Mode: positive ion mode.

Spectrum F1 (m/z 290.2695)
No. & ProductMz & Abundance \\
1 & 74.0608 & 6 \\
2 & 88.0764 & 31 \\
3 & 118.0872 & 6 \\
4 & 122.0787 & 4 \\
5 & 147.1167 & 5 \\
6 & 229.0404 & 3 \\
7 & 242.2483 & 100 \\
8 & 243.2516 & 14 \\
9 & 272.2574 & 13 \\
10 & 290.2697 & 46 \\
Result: Ion formula probably C16H36NO3+. Estimated probability 0.50. It comes off at 323 s.
Candidates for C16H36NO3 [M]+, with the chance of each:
- dodecyl-hydroxy-bis(2-hydroxyethyl)azanium, CCCCCCCCCCCC[N+](O)(CCO)CCO: 43%
- other: 57%
Peaks:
- 290.2697: precursor
- 272.2574: C16H34NO2+
- 242.2483: C15H32NO+
- 147.1167: C11H15+
- 88.0764: C4H10NO+
- 74.0608: C3H8NO+

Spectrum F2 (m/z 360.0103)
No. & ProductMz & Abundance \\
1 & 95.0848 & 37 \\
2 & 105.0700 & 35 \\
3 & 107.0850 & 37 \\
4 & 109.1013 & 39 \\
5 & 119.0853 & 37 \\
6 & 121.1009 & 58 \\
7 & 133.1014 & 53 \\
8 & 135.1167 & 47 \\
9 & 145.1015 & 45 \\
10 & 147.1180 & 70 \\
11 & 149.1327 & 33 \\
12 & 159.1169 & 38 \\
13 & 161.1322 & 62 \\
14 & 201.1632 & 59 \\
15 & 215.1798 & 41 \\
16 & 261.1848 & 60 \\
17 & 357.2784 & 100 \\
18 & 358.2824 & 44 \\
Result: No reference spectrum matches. No confident formula. Low-mass fragments fit 159.1169 C12H15+, 149.1327 C11H17+, 145.1015 C11H13+, 135.1167 C10H15+, 133.1014 C10H13+, 121.1009 C9H13+, 119.0853 C9H11+, 109.1013 C8H13+, 107.0850 C8H11+, 105.0700 C8H9+. It comes off at 340 s.

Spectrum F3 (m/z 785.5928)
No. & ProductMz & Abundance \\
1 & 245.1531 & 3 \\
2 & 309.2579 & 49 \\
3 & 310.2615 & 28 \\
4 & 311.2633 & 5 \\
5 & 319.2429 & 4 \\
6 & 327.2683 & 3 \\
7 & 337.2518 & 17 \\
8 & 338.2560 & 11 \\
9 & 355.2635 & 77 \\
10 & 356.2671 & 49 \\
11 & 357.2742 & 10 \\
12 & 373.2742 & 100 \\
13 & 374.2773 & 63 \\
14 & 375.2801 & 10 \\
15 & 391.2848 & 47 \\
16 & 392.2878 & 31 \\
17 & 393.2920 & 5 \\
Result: Ion formula probably C48H81O8+. Estimated probability 0.58. It comes off at 344 s.
Peaks:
- 391.2848: C24H39O4+
- 373.2742: C24H37O3+
- 355.2635: C24H35O2+
- 337.2518: C24H33O+
- 309.2579: C23H33+

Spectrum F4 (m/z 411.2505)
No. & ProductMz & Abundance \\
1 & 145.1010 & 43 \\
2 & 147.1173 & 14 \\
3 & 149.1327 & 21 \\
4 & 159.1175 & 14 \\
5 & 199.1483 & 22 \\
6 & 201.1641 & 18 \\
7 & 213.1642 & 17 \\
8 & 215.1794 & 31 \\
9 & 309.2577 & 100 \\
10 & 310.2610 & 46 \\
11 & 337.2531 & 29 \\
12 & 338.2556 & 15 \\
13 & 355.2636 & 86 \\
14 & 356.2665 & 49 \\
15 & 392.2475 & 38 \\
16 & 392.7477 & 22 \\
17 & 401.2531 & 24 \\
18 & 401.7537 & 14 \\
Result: Ion C24H36NaO4+, likely [M+Na]+ of C24H36O4; structure open. Estimated probability 0.70. It comes off at 345 s.
Candidates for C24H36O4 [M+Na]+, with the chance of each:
- 3,12-Diketocholanic acid, CC(CCC(=O)O)C1CCC2C3CCC4CC(=O)CCC4(C)C3CC(=O)C12C: 38%
- 3,7-Diketocholanic acid, CC(CCC(=O)O)C1CCC2C3C(=O)CC4CC(=O)CCC4(C)C3CCC12C: 9%
- other: 53%
Peaks:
- 337.2531: C24H33O+
- 309.2577: C23H33+
- 215.1794: C16H23+
- 213.1642: C16H21+
- 201.1641: C15H21+
- 199.1483: C15H19+
- 159.1175: C12H15+
- 149.1327: C11H17+
- 147.1173: C11H15+
- 145.1010: C11H13+

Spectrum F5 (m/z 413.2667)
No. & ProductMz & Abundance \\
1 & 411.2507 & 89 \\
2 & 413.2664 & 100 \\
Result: The ion is C24H38NaO4+. It comes off at 348 s.

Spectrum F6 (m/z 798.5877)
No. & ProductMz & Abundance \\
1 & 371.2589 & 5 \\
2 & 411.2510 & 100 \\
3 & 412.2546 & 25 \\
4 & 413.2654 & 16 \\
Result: The ion is C48H80NO8+. Another ion of the same compound would help confirm this. It comes off at 349 s.

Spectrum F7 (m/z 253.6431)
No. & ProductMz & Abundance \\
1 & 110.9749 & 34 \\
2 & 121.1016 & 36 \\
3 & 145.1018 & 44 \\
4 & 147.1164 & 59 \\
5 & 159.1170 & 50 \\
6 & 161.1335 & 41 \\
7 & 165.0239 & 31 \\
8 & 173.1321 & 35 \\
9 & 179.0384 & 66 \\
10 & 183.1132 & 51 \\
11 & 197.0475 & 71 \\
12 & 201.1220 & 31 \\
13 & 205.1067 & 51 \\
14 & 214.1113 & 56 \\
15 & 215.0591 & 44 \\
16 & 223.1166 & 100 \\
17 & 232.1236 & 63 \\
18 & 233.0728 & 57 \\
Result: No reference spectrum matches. No confident formula. It comes off at 349 s.

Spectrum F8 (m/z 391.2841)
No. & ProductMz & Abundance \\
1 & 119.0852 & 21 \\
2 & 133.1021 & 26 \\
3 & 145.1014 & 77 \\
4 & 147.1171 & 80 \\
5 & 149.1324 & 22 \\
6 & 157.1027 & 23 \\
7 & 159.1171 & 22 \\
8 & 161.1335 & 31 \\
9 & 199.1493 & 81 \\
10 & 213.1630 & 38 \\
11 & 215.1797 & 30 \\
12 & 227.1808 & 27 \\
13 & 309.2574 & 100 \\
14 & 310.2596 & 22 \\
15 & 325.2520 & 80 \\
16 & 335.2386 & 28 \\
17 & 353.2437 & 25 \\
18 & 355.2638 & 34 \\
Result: Tentatively 12-Ketolithocholic acid, CC(CCC(=O)O)C1CCC2C3CCC4CC(O)CCC4(C)C3CC(=O)C12C (C24H38O4, [M+H]+). Likely class: Steroids and steroid derivatives. Estimated probability 0.51. It comes off at 355 s.
Candidates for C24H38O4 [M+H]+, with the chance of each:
- 12-Ketolithocholic acid, CC(CCC(=O)O)C1CCC2C3CCC4CC(O)CCC4(C)C3CC(=O)C12C: 51%
- 7beta-Hydroxy-12-oxo-5beta-cholan-24-oic Acid, CC(CCC(=O)O)C1CCC2C3C(O)CC4CCCCC4(C)C3CC(=O)C12C: 4%
- other: 45%
Peaks:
- 355.2638: C24H35O2+
- 325.2520: C23H33O+
- 309.2574: C23H33+
- 215.1797: C16H23+
- 213.1630: C16H21+
- 159.1171: C12H15+
- 149.1324: C11H17+
- 147.1171: C11H15+
- 145.1014: C11H13+
- 119.0852: C9H11+

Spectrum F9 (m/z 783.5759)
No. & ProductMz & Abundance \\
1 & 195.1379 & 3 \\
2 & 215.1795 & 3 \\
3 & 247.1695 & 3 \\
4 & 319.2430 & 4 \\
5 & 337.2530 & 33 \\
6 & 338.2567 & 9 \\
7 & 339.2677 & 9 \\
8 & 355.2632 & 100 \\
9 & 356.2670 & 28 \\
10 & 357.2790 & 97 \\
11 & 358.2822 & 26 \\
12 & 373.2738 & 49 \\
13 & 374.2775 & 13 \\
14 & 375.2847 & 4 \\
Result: [M+H]+ of C48H78O8; a weak lead is CC(CCC(=O)O)C1CCC2C3C(O)CC4CC(OC(=O)CCC(C)C5CCC6C7C(O)CC8CC(O)CCC8(C)C7CC(O)C56C)CCC4(C)C3CCC12C or something close to it. Estimated probability 0.52. It comes off at 368 s.
Candidates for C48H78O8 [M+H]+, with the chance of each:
- CC(CCC(=O)O)C1CCC2C3C(O)CC4CC(OC(=O)CCC(C)C5CCC6C7C(O)CC8CC(O)CCC8(C)C7CC(O)C56C)CCC4(C)C3CCC12C: 38%
- CC(CCC(=O)OC1CCC2(C)C(C1)CC(O)C1C2CC(O)C2(C)C(C(C)CCC(=O)O)CCC12)C1CCC2C3CCC4CC(O)CCC4(C)C3CC(O)C12C: 10%
- CC(CCC(=O)OC1CCC2(C)C(C1)CC(O)C1C2CC(O)C2(C)C(C(C)CCC(=O)O)CCC12)C1CCC2C3C(O)CC4CC(O)CCC4(C)C3CCC12C: 7%
- other: 45%
Peaks:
- 373.2738: C24H37O3+
- 357.2790: C24H37O2+
- 355.2632: C24H35O2+
- 339.2677: C24H35O+
- 337.2530: C24H33O+

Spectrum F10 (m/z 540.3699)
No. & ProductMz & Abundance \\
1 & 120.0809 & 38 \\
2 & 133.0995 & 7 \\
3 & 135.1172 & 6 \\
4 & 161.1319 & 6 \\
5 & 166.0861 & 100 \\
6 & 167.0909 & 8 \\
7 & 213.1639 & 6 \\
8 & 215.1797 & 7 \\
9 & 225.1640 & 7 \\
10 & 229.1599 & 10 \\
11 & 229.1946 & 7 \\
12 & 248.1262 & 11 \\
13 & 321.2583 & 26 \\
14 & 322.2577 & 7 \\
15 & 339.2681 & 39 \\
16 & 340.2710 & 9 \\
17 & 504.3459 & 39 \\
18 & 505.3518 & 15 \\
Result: [M+H]+ of C33H49NO5, probably Phe-DCA, CC(CCC(=O)NC(Cc1ccccc1)C(=O)O)C1CCC2C3CCC4CC(O)CCC4(C)C3CC(O)C12C. Likely class: Steroids and steroid derivatives. Estimated probability 0.72. It comes off at 384 s.
Candidates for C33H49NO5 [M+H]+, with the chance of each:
- Phe-DCA, CC(CCC(=O)NC(Cc1ccccc1)C(=O)O)C1CCC2C3CCC4CC(O)CCC4(C)C3CC(O)C12C: 72%
- Phenylalanine conjugated chenodeoxycholic acid, CC(CCC(=O)NC(Cc1ccccc1)C(=O)O)C1CCC2C3C(O)CC4CC(O)CCC4(C)C3CCC12C: 4%
- other: 24%
Peaks:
- 504.3459: C33H46NO3+
- 339.2681: C24H35O+
- 322.2577: C16H36NO5+
- 321.2583: C24H33+
- 229.1946: C17H25+
- 225.1640: C17H21+
- 215.1797: C16H23+
- 213.1639: C16H21+
- 166.0861: C9H12NO2+ (*NC(Cc1ccccc1)C(=O)O)
- 161.1319: C12H17+
- 135.1172: C10H15+
- 120.0809: C8H10N+ phenylalanine immonium

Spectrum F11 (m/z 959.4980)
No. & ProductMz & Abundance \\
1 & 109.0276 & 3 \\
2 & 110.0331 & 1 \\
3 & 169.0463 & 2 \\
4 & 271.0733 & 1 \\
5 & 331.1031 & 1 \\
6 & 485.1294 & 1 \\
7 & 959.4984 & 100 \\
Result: Ion C49H76NaO17+, likely [M+Na]+ of C49H76O17; structure open. Another ion of the same compound would help confirm this. Estimated probability 0.82. It comes off at 401 s.
Peaks:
- 959.4984: precursor
- 331.1031: C14H19O9+
- 271.0733: C17H12NaO2+
- 169.0463: C6H10NaO4+
- 109.0276: C6H5O2+

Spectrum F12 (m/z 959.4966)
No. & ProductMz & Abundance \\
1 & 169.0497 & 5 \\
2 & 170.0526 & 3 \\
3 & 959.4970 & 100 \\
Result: Ion C49H76NaO17+, likely [M+Na]+ of C49H76O17; structure open. Another ion of the same compound would help confirm this. Estimated probability 0.92. It comes off at 402 s.
Peaks:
- 959.4970: precursor
- 169.0497: C8H9O4+

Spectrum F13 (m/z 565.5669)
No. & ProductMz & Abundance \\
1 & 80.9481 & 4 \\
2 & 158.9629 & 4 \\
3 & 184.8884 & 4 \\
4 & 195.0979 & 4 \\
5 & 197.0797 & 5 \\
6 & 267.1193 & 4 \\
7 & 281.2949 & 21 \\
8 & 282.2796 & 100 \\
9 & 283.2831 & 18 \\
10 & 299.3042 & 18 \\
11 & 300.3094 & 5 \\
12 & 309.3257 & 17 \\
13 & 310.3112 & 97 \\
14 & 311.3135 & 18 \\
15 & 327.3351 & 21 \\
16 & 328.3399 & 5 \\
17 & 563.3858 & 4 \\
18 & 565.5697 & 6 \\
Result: [M+H]+ of C36H72N2O2; probably N-[2-(hexadecanoylamino)ethyl]octadecanamide, CCCCCCCCCCCCCCCCCC(=O)NCCNC(=O)CCCCCCCCCCCCCCC or a near isomer. Likely class: Fatty Acyls. Estimated probability 0.73. It comes off at 590 s.
Candidates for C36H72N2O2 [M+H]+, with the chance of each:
- N-[2-(hexadecanoylamino)ethyl]octadecanamide, CCCCCCCCCCCCCCCCCC(=O)NCCNC(=O)CCCCCCCCCCCCCCC: 73%
- other: 27%
Peaks:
- 565.5697: precursor
- 310.3112: C20H40NO+
- 309.3257: C20H41N2+
- 282.2796: C18H36NO+
- 281.2949: C18H37N2+

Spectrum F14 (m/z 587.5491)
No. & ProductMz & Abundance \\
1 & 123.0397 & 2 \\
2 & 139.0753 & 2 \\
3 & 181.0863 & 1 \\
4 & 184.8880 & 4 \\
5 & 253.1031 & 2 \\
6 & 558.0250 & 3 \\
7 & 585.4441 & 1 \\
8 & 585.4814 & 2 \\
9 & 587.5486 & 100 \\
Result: The ion is C36H72N2NaO2+. Another ion of the same compound would help confirm this. It comes off at 594 s.

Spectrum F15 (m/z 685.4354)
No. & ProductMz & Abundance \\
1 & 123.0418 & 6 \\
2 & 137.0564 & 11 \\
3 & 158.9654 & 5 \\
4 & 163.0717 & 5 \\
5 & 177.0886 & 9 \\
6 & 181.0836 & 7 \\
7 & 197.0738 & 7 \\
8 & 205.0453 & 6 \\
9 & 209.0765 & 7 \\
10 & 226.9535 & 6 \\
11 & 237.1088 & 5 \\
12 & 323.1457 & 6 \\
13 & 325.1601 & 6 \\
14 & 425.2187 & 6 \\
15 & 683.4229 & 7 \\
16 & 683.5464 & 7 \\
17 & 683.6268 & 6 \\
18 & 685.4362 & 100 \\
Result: The ion is C42H63NaO4P+. Another ion of the same compound would help confirm this. It comes off at 669 s.

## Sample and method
Species: Acinonyx jubatus
Instrument: maXis
Study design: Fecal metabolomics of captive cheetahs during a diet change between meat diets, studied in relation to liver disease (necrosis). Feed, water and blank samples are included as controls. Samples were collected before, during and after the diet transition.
Time: Day 9
Health: healthy
Treatment: diet change to new meat diet
Method: C18 positive ESI maXis
Material: feces
Title: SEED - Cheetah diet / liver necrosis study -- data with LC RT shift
